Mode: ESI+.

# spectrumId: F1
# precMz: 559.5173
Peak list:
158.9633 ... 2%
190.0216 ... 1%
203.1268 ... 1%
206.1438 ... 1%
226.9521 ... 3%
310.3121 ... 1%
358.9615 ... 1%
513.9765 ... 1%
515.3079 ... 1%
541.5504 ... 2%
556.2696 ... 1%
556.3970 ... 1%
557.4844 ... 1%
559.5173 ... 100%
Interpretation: Tentative composition C34H68N2NaO2+. Another ion of the same compound would help confirm this. It comes off at 10.3 min.

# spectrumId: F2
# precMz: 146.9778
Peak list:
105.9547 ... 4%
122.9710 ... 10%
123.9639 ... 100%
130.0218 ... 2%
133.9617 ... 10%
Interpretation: Reads as inorganic or metal-containing ion. It comes off at 10.4 min.

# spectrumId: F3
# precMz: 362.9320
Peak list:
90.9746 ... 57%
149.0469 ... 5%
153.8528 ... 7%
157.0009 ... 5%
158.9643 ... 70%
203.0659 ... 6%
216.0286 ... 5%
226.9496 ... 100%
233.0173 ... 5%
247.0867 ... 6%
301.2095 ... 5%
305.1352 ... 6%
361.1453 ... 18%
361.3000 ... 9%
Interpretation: Probably not a sample metabolite as such: salt cluster ion, C2H9O10SNa6+. It comes off at 10.3 min.

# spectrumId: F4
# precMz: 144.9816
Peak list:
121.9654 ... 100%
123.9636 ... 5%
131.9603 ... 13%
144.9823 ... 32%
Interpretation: Reads as inorganic or metal-containing ion. A better scan would help confirm this. It comes off at 10.1 min.

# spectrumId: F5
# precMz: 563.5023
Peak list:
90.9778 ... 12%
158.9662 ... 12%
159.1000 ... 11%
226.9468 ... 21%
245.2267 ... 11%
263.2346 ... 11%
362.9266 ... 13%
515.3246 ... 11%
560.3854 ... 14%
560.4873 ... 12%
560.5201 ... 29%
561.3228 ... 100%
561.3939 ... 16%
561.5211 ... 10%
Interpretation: Tentative composition C36H67O4+. A better scan would help confirm this. Some main peaks are unassigned, so the spectrum may be mixed. It comes off at 10.1 min.

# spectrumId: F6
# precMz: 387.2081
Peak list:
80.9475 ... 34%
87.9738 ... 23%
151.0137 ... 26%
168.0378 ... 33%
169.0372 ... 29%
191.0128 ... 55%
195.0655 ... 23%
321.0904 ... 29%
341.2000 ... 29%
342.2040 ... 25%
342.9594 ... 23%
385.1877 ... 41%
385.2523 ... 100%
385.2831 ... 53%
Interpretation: Tentative composition C20H27N4O4+. A better scan would help confirm this. It comes off at 10.3 min.

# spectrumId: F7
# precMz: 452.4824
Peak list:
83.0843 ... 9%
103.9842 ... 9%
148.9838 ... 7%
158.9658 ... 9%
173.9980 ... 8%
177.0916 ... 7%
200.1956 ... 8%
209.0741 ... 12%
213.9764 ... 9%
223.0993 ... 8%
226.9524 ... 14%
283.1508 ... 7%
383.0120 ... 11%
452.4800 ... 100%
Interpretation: Tentative composition C30H62NO+. A better scan would help confirm this. It comes off at 10.5 min.

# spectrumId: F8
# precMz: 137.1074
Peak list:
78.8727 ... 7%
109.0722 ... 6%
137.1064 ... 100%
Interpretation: The ion is C8H13N2+. A better scan would help confirm this. It comes off at 10.2 min.

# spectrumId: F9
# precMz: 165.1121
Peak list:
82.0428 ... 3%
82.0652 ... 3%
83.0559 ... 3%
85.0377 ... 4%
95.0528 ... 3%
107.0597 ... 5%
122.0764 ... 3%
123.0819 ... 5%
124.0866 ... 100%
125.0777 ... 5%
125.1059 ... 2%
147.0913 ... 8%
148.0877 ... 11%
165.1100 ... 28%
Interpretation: Tentative composition C6H14N4Na+. Another ion of the same compound would help confirm this. It comes off at 10.2 min.
Peak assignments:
  m/z 124.0866 C6H10N3+ (H4NNa lost)
  m/z 165.1100 C6H14N4Na+ (precursor)

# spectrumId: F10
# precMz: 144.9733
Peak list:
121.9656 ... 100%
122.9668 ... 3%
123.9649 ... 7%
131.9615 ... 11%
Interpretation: Reads as inorganic or metal-containing ion. A better scan would help confirm this. It comes off at 10.5 min.

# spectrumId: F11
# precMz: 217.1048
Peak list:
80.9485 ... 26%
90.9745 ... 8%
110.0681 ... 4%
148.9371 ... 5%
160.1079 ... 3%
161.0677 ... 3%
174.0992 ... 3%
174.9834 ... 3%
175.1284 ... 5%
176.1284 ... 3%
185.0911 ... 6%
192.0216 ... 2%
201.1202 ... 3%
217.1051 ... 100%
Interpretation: Reads as inorganic or metal-containing ion. A better scan would help confirm this. It comes off at 10.3 min.

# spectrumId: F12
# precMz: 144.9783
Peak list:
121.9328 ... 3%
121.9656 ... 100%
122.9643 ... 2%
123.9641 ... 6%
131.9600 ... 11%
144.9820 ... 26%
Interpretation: Reads as inorganic or metal-containing ion. A better scan would help confirm this. It comes off at 10.5 min.

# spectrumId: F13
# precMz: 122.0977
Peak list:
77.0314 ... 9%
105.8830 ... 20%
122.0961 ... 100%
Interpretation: Tentative composition C8H12N+. A better scan would help confirm this. It comes off at 10.3 min.

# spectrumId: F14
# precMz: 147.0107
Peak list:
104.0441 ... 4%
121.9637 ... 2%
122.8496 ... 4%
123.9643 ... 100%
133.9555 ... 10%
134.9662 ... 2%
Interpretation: Reads as inorganic or metal-containing ion. A better scan would help confirm this. It comes off at 10.2 min.

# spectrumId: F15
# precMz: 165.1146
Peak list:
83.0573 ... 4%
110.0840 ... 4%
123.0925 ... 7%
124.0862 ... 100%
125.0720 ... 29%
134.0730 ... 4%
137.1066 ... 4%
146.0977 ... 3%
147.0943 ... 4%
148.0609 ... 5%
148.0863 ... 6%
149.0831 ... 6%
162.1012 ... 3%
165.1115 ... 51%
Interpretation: Ranked ion formulas (unconfirmed): C8H13N4+ (54% of fragment height). Assuming C8H13N4+: peaks explained: 149.0831 C7H9N4+, 148.0863 C8H10N3+, 124.0862 C6H10N3+, 123.0925 C7H11N2+. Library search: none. It comes off at 10.2 min.

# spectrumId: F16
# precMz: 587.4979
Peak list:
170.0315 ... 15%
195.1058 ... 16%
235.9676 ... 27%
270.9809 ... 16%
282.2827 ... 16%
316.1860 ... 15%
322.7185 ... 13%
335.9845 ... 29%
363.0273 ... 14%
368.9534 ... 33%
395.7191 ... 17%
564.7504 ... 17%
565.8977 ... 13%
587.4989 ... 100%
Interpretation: Tentative composition C36H68NaO4+. Another ion of the same compound would help confirm this. It comes off at 10.4 min.

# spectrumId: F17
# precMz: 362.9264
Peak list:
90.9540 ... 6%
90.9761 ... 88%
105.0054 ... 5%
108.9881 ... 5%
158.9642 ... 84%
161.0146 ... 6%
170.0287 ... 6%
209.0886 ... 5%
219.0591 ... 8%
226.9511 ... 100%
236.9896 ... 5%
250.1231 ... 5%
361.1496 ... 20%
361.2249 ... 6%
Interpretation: Reads as inorganic or metal-containing ion. It comes off at 10.3 min.

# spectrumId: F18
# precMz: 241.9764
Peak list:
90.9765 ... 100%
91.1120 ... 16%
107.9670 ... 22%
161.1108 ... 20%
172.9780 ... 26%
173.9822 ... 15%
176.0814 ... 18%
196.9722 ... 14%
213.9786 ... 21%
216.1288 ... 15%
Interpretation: Tentative composition C10H6Cl2NO2+. A better scan would help confirm this. It comes off at 10.1 min.

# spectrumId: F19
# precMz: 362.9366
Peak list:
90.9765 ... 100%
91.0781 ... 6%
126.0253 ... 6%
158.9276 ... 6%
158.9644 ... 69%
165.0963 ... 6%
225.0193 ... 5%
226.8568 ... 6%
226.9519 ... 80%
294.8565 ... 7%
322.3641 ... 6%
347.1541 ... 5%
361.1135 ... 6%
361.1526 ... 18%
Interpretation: Reads as inorganic or metal-containing ion. It comes off at 10.4 min.

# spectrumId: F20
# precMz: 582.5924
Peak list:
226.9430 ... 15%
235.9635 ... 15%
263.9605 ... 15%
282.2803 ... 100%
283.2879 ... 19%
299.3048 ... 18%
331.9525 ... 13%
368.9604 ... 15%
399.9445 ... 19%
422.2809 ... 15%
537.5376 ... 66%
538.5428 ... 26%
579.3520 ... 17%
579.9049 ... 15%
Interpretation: Tentatively N-[2-(hexadecanoylamino)ethyl]octadecanamide, CCCCCCCCCCCCCCCCCC(=O)NCCNC(=O)CCCCCCCCCCCCCCC or a related isomer (C36H72N2O2, [M+NH4]+). A better scan would help confirm this. It comes off at 10.4 min.
Peak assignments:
  m/z 282.2803 C18H36NO+
  m/z 299.3048 C18H39N2O+
  m/z 537.5376 C34H69N2O2+ (C2H7N lost)
Ranked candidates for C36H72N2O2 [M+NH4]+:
  N-[2-(hexadecanoylamino)ethyl]octadecanamide, CCCCCCCCCCCCCCCCCC(=O)NCCNC(=O)CCCCCCCCCCCCCCC, p=0.69
  other, p=0.31

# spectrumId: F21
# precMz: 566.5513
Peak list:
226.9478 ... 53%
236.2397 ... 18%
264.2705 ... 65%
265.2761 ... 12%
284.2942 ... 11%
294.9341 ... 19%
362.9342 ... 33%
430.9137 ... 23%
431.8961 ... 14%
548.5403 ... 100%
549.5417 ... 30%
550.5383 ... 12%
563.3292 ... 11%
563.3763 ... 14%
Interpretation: The ion is C36H72NO3+. It comes off at 10.5 min.

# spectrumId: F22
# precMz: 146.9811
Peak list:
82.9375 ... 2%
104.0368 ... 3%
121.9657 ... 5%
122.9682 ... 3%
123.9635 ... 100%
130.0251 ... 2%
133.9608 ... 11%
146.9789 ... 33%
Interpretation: Reads as inorganic or metal-containing ion. It comes off at 10.2 min.

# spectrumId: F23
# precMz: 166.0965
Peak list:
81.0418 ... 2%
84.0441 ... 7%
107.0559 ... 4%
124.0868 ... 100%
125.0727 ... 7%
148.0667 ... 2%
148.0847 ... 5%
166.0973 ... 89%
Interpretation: Ion C8H12N3O+, likely [M+H]+ of C8H11N3O; structure open. It comes off at 10.4 min.
Peak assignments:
  m/z 84.0441 C4H6NO+ (C4H6N2 lost)
  m/z 124.0868 C6H10N3+ (C2H2O lost)
  m/z 166.0973 C8H12N3O+ (precursor)
Ranked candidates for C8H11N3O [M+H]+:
  CC(=O)Nc1ccc(C)c(N)n1 (in silico), p=0.08
  CC(=O)Nc1cc(C)cc(N)n1 (in silico), p=0.04
  CC(=O)Nc1nc(N)ccc1C (in silico), p=0.03
  other, p=0.85

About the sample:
Species: Homo sapiens
Mass spectrometer: impact
Sample metadata: material: feces; time: day 2; method: C18 reverse phase, ESI positive, Maxis Impact HD; clinical group: healthy; extract: ethanol-water (9:1)
Dataset: Malawi Legume Study
